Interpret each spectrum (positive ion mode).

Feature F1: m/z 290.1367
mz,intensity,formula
84.0449,38,C4H6NO+
84.0807,22,C5H10N+
102.0564,41,C4H8NO2+
107.0514,25,
118.0871,43,C5H12NO2+
127.0510,28,C5H7N2O2+
129.1039,58,C6H13N2O+
136.0752,22,C8H10NO+
141.0671,23,C6H9N2O2+
145.0605,37,C5H9N2O3+
159.0789,31,C9H9N3+•
175.1079,26,C7H15N2O3+
275.1438,38,
288.1191,100,
Result: Tentative composition C11H20N3O6+. This scan alone may not settle the call. Estimated probability 0.77. Eluted at 59 s.

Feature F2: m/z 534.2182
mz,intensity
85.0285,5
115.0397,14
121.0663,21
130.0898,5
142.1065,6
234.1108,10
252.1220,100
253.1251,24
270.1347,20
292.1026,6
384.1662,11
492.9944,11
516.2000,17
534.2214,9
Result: Fragments with one fitting formula: 121.0663 C8H9O+, 115.0397 C5H7O3+, 85.0285 C4H5O2+. Eluted at 59 s.

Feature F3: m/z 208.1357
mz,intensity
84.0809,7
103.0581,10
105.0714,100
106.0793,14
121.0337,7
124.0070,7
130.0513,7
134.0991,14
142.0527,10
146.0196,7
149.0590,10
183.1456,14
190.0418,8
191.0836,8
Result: Fragments with one fitting formula: 105.0714 C8H9+. Ranked ion formulas (unconfirmed): C9H22NO2S+ (score 0.13, explains 34%). Eluted at 121 s.

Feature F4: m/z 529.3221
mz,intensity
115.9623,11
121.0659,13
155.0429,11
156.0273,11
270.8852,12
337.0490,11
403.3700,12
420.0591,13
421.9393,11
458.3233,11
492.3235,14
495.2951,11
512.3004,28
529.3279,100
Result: The ion is C28H46N2NaO6+. This ion alone may not settle the call. Eluted at 277 s.

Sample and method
Organism or sample type: Enterococcus faecium
Instrument: maXis
Study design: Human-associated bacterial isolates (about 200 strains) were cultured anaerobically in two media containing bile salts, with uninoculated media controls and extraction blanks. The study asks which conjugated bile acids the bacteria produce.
Time: 72 h anaerobic incubation
Method: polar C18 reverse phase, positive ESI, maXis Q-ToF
Medium: fecal culture medium with bile salts
Strain: Enterococcus faecium ERV102
Material: bacterial culture
Extract: methanol
Project: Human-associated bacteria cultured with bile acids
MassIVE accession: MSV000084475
